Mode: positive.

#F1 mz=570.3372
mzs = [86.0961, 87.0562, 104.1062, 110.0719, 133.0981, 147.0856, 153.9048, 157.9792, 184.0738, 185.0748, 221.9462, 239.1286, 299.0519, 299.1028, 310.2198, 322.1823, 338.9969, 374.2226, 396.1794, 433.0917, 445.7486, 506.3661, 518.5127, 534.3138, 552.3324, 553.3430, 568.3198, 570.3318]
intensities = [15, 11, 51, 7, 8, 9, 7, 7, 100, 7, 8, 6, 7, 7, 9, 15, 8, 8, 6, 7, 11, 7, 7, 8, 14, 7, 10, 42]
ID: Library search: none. Formula: undetermined. By mass alone: 104.1062 C5H14NO+, 86.0961 C5H12N+. Retention time: 3.7 min.

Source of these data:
Organism: Homo sapiens
Acquired on: maXis 4G
Preparation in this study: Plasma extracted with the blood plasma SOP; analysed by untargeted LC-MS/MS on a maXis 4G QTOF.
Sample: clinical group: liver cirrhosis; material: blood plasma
Study: Nobel twin study blood plasma
Keywords: blood, serum, twins, NAFLD, Cirrhosis
MassIVE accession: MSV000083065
